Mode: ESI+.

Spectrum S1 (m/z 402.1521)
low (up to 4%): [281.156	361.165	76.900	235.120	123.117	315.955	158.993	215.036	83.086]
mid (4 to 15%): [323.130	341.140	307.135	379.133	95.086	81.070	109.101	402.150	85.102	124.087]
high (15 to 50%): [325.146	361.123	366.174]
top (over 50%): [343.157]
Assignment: Fragments with one fitting formula: 109.101 C8H13+, 95.086 C7H11+, 85.102 C6H13+, 81.070 C6H9+. Elutes at 6.7 min.

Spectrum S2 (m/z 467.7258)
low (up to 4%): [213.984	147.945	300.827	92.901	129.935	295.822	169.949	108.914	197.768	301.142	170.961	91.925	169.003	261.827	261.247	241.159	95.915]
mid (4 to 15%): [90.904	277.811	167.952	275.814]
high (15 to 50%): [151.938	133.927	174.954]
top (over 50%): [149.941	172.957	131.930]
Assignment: Likely inorganic or metal-containing ion. Elutes at 6.7 min.

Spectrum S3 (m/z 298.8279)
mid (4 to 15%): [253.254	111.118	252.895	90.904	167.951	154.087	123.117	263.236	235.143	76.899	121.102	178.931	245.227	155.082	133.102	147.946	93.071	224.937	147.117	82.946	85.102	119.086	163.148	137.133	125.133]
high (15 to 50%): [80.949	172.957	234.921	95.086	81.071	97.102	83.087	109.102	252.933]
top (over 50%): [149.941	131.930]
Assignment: Fragments with one fitting formula: 97.102 C7H13+, 95.086 C7H11+, 93.071 C7H9+, 81.071 C6H9+. Elutes at 7.0 min.

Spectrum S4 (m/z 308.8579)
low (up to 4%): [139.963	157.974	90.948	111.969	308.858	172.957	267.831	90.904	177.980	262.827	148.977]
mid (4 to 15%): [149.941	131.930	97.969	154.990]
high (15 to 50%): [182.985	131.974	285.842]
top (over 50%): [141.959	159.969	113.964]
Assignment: Likely inorganic or metal-containing ion. Elutes at 7.1 min.

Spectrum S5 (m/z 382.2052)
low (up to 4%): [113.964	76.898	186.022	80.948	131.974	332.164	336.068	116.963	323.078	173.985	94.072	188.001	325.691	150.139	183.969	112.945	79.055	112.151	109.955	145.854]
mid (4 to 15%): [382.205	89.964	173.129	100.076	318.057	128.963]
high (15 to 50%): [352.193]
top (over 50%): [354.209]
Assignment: Mass differences fit CO to 354.209. Candidate ion formulas, none certain: C20H32NO4S+ (52% of fragment height). If right, neutral C20H31NO4S, [M+H]+. If C20H32NO4S+: fragments: 354.209 C19H32NO3S+, 352.193 C19H30NO3S+, 100.076 C5H10NO+, 89.964 CNO2S+. Elutes at 7.1 min.

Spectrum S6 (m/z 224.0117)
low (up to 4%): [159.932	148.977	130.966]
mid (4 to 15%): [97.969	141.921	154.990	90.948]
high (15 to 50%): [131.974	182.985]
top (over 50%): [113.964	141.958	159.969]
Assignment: Likely inorganic or metal-containing ion. Elutes at 7.2 min.

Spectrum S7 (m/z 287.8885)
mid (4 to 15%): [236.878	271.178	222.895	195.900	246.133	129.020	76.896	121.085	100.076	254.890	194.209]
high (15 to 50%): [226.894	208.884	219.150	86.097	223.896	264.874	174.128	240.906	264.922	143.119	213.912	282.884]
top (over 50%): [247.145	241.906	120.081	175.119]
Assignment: Unknown. Elutes at 7.2 min.

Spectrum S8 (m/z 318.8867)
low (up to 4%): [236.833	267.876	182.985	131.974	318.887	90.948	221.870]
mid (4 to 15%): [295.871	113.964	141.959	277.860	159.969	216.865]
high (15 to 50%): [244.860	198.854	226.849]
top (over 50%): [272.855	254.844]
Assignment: Likely inorganic or metal-containing ion. Elutes at 7.2 min.

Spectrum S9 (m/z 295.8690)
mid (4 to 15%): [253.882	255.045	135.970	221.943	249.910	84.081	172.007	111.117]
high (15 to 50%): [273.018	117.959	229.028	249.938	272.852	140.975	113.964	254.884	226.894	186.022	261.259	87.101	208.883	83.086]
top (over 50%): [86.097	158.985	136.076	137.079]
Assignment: Fragments with one fitting formula: 86.097 C5H12N+, 84.081 C5H10N+. Often a marker: 86.097 (leucine or isoleucine immonium); isomers are possible. Elutes at 7.2 min.

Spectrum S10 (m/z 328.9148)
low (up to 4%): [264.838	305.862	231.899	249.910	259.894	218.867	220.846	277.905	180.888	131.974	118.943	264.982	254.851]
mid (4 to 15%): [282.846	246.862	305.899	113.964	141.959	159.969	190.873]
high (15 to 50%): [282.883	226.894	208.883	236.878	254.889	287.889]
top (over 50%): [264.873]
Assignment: Likely inorganic or metal-containing ion. Elutes at 7.2 min.

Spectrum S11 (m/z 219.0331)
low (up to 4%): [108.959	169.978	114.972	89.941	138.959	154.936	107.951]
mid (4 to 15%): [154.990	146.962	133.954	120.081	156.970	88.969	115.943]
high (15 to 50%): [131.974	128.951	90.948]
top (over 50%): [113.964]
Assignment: Likely inorganic or metal-containing ion. Elutes at 7.3 min.

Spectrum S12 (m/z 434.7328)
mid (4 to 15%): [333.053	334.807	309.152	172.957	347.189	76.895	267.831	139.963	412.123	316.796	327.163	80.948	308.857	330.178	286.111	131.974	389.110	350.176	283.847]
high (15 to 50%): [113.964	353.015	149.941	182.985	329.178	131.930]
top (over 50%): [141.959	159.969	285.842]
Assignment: Likely inorganic or metal-containing ion. Elutes at 7.5 min.

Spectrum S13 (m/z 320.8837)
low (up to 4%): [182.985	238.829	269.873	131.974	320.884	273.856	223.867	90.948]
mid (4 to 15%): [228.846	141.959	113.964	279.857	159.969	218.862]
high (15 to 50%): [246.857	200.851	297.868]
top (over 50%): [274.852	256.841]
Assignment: Likely inorganic or metal-containing ion. Elutes at 7.5 min.

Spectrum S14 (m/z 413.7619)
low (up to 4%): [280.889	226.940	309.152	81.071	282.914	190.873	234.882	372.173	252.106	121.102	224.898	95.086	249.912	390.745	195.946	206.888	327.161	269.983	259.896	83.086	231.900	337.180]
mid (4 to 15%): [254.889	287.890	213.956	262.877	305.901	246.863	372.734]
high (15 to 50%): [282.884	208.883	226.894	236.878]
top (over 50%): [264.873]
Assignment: Likely inorganic or metal-containing ion. Elutes at 7.5 min.

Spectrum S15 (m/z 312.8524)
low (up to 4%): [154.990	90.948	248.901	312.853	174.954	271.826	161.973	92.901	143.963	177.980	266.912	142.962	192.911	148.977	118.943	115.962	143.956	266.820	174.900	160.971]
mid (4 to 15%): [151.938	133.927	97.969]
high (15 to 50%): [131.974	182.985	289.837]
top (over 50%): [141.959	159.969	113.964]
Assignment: Likely inorganic or metal-containing ion. Elutes at 7.6 min.

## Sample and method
MS platform: Q Exactive
Preparation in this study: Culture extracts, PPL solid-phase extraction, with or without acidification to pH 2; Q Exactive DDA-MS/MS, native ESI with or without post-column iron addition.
Run type: medium control
Method: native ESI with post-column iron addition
Medium: iron-free medium
Extract: PPL SPE, not acidified
Project: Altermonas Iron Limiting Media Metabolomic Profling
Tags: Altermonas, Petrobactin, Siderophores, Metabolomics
